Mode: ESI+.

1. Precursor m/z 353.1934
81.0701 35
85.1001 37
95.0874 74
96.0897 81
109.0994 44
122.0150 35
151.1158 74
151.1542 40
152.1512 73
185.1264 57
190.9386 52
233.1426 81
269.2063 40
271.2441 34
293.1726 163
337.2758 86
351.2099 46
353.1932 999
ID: Tentative composition C17H30NaO6+. tR 5.6 min.

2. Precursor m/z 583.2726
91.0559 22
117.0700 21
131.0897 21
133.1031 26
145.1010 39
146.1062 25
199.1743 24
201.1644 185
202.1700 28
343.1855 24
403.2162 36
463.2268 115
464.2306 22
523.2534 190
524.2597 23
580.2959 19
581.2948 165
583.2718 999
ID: Tentative composition C27H44NaO12+. This scan alone may not settle the call. Confidence 0.86. tR 5.6 min.
Assigned peaks: 117.0700 C9H9+ | 145.1010 C11H13+ | 201.1644 C15H21+ | 343.1855 C19H28NaO4+ | 403.2162 C16H35O11+ | 463.2268 C23H36NaO8+ | 583.2718 precursor

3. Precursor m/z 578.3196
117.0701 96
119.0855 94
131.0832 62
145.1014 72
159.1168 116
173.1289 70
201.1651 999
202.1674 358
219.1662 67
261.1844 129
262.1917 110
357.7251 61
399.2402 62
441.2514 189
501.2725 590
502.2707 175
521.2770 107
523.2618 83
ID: Tentative composition C27H48NO12+. This scan alone may not settle the call. tR 5.6 min.

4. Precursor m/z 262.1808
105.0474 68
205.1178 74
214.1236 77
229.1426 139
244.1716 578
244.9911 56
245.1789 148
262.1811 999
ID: Tentative composition C16H24NO2+. This scan alone may not settle the call. tR 5.6 min.

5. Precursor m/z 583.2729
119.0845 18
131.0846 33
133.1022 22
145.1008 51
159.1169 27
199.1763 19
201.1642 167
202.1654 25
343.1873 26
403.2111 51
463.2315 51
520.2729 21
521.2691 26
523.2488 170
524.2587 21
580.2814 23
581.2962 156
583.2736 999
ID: C27H44NaO12+; most likely C27H44O12 as [M+Na]+. No structure assigned. Confidence 0.71. tR 5.6 min.
Assigned peaks: 119.0845 C9H11+ | 131.0846 C10H11+ | 145.1008 C11H13+ | 159.1169 C12H15+ | 201.1642 C15H21+ | 343.1873 C19H28NaO4+ | 521.2691 C26H42NaO9+ (loss of CH2O3) | 523.2488 C25H40NaO10+ (loss of C2H4O2) | 583.2736 precursor

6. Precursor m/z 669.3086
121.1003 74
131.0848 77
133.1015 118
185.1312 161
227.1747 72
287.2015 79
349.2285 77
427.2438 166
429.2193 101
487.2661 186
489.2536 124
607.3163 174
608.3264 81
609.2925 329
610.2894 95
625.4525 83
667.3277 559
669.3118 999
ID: Tentative composition C31H50NaO14+. This scan alone may not settle the call. tR 5.6 min.

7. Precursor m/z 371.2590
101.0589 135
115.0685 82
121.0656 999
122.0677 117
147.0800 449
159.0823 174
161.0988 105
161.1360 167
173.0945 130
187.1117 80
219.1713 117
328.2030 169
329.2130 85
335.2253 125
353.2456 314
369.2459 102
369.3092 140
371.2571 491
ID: Tentative composition C24H35O3+. tR 5.6 min.

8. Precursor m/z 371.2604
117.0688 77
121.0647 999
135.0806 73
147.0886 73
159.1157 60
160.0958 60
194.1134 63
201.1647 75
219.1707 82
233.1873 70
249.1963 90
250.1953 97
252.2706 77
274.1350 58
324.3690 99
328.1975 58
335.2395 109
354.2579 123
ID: Tentative composition C24H35O3+. This scan alone may not settle the call. Confidence 0.81. tR 5.7 min.
Assigned peaks: 117.0688 C9H9+ | 121.0647 C8H9O+ | 135.0806 C9H11O+ | 159.1157 C12H15+

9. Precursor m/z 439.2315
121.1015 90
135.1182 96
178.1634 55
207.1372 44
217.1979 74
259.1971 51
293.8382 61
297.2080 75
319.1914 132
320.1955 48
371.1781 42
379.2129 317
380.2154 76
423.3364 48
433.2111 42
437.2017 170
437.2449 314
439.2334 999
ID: Small ions: 121.1015 C9H13+. Formula: undetermined. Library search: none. tR 5.7 min.

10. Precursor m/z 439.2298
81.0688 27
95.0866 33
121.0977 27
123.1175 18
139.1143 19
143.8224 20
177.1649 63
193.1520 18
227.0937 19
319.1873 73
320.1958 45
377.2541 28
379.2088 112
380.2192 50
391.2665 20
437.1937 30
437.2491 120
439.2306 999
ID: Tentative composition C21H36NaO8+. tR 5.7 min.

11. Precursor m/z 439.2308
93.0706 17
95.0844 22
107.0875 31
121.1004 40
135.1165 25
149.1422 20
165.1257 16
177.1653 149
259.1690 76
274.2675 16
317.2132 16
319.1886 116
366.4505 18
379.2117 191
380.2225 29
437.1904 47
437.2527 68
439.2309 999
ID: Tentative composition C21H36NaO8+. This scan alone may not settle the call. tR 5.7 min.

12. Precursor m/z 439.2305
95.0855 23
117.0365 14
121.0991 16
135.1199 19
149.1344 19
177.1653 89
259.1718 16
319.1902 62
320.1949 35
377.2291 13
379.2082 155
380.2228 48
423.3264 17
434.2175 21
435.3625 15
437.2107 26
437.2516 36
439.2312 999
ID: Tentative composition C21H36NaO8+. tR 5.7 min.

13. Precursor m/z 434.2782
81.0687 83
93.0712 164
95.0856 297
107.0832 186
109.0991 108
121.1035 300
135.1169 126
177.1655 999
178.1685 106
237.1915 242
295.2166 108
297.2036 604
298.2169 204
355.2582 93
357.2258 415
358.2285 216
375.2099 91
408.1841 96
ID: Small ions: 135.1169 C10H15+, 95.0856 C7H11+. Formula: undetermined. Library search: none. tR 5.7 min.

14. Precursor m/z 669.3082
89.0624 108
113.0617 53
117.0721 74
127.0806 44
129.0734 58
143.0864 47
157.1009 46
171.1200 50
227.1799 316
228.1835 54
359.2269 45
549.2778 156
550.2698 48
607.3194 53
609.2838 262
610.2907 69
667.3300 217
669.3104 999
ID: Tentative composition C31H50NaO14+. This scan alone may not settle the call. tR 5.7 min.

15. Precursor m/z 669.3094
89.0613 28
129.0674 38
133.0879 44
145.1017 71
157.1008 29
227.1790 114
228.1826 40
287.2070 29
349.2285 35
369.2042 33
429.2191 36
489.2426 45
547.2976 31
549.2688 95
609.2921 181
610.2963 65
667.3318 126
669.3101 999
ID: Tentative composition C31H50NaO14+. Confidence 0.71. tR 5.8 min.
Assigned peaks: 145.1017 C11H13+ | 157.1008 C12H13+ | 227.1790 C17H23+ | 369.2042 C21H30NaO4+ | 489.2426 C25H38NaO8+ | 547.2976 C23H47O14+ | 609.2921 C31H45O12+ (loss of H5NaO2) | 669.3101 precursor

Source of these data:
Organism or sample type: Homo sapiens
Acquired on: maXis impact HD
Material: stool (fecal swab)
Method: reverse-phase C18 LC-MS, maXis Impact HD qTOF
Extract: 90% ethanol-water
Title: American Gut Phase 1 - Metabolomics
MassIVE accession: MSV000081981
